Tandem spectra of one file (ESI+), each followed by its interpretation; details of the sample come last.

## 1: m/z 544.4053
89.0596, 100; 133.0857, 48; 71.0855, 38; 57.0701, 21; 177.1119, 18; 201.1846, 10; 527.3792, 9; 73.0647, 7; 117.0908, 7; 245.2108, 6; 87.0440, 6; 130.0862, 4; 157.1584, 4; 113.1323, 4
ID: Tentatively CCCCCCCCOCCOCCOCCOCCOCCOCCOCCOCCOCCO (C26H54O10, [M+NH4]+). Likely class: Organooxygen compounds. Estimated probability 0.57. Retention 345 s.
Annotated peaks: 57.0701: C4H9+ | 71.0855: C5H11+ | 73.0647: C4H9O+ | 87.0440: C4H7O2+ | 89.0596: C4H9O2+ | 117.0908: C6H13O2+ | 133.0857: C6H13O3+ | 157.1584: C10H21O+ | 177.1119: C8H17O4+ | 201.1846: C12H25O2+ | 245.2108: C14H29O3+ | 527.3792: C26H55O10+ (loss of NH3)
Chance of each structure for C26H54O10 [M+NH4]+: CCCCCCCCOCCOCCOCCOCCOCCOCCOCCOCCOCCO (57%) | CCCCC(CC)COCCOCCOCCOCCOCCOCCOCCOCCOCCO (7%) | other (36%)

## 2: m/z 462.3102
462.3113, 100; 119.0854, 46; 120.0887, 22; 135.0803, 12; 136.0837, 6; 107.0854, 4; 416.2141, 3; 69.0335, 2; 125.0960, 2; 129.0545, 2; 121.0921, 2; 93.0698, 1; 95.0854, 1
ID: Low-mass fragments fit 135.0803 C9H11O+, 119.0854 C9H11+, 107.0854 C8H11+, 69.0335 C4H5O+. Retention 345 s.

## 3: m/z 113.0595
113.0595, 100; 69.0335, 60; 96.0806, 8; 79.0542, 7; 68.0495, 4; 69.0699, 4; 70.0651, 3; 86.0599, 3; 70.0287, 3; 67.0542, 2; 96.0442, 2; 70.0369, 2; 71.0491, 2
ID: Tentatively (Hydroxyethyl)methacrylate, C=C(C)C(=O)OCCO (C6H10O3, [M+H-H2O]+). Estimated probability 0.67. Retention 345 s.
Annotated peaks: 69.0335: C4H5O+ (loss of C2H4O) | 69.0699: C5H9+ (loss of CO2) | 113.0595: C6H9O2+ (precursor)
Chance of each structure for C6H10O3 [M+H-H2O]+: (Hydroxyethyl)methacrylate, C=C(C)C(=O)OCCO (67%) | other (33%)

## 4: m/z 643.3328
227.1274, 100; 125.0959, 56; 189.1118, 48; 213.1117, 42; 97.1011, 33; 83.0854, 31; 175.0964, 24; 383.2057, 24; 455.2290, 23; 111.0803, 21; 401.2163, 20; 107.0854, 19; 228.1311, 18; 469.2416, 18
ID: Best ion formula, uncertain: C32H51O13+. Estimated probability 0.56. Retention 345 s.
Annotated peaks: 83.0854: C6H11+ | 97.1011: C7H13+ | 107.0854: C8H11+ | 111.0803: C7H11O+ | 125.0959: C8H13O+ | 175.0964: C8H15O4+ | 189.1118: C9H17O4+ | 213.1117: C11H17O4+ | 227.1274: C12H19O4+ | 383.2057: C20H31O7+ | 401.2163: C20H33O8+ | 469.2416: C24H37O9+ (loss of C8H14O4)

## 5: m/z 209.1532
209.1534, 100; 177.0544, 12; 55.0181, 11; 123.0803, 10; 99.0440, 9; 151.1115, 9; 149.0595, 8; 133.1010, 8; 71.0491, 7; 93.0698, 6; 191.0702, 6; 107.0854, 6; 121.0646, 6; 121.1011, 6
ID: The ion is C13H21O2+. Estimated probability 1.00. Retention 344 s.
Annotated peaks: 55.0181: C3H3O+ (loss of C10H18O) | 71.0491: C4H7O+ (loss of C9H14O) | 93.0698: C7H9+ (loss of C6H12O2) | 99.0440: C5H7O2+ (loss of C8H14) | 107.0854: C8H11+ (loss of C5H10O2) | 121.0646: C8H9O+ (loss of C5H12O) | 121.1011: C9H13+ (loss of C4H8O2) | 123.0803: C8H11O+ (loss of C5H10O) | 133.1010: C10H13+ (loss of C3H8O2) | 151.1115: C10H15O+ (loss of C3H6O) | 209.1534: C13H21O2+ (precursor)

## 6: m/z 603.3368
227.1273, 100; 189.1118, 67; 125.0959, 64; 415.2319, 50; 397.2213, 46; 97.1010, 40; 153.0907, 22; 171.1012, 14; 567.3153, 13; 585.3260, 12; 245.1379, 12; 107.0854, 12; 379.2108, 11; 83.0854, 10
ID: Best ion formula, uncertain: C30H51O12+. Retention 346 s.
Annotated peaks: 83.0854: C6H11+ | 97.1010: C7H13+ | 107.0854: C8H11+ | 125.0959: C8H13O+ | 153.0907: C9H13O2+ | 171.1012: C9H15O3+ | 189.1118: C9H17O4+ | 227.1273: C12H19O4+ | 245.1379: C12H21O5+ | 379.2108: C21H31O6+ | 397.2213: C21H33O7+ | 415.2319: C21H35O8+ (loss of C9H16O4) | 567.3153: C30H47O10+ (loss of 2 H2O) | 585.3260: C30H49O11+ (loss of H2O)

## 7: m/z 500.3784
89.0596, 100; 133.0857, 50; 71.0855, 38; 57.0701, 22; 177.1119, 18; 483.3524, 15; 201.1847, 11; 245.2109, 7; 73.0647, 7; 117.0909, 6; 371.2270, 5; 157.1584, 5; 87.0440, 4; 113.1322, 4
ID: Tentatively CCCCCCCCOCCOCCOCCOCCOCCOCCOCCOCCO (C24H50O9, [M+NH4]+). Likely class: Organooxygen compounds. Estimated probability 0.65. Retention 346 s.
Annotated peaks: 57.0701: C4H9+ | 71.0855: C5H11+ | 73.0647: C4H9O+ | 87.0440: C4H7O2+ | 89.0596: C4H9O2+ | 117.0909: C6H13O2+ | 133.0857: C6H13O3+ | 157.1584: C10H21O+ | 177.1119: C8H17O4+ | 201.1847: C12H25O2+ | 245.2109: C14H29O3+ | 371.2270: C16H35O9+ (loss of C8H19N) | 483.3524: C24H51O9+ (loss of NH3)
Chance of each structure for C24H50O9 [M+NH4]+: CCCCCCCCOCCOCCOCCOCCOCCOCCOCCOCCO (65%) | other (35%)

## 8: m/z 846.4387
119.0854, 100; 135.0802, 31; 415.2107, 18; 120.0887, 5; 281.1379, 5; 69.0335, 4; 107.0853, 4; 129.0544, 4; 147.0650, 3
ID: Low-mass fragments fit 135.0802 C9H11O+, 119.0854 C9H11+. Retention 346 s.

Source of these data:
Source given for the study: built environment
Acquired on: Q Exactive
Study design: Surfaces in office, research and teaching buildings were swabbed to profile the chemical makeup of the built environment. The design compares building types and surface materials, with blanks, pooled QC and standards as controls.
Extract: 50% ethanol
Material: metal surface swab
Method: C18 positive ESI Q Exactive Plus
Surface location: door_handle_labOrOffice
Setting: teaching building
Study: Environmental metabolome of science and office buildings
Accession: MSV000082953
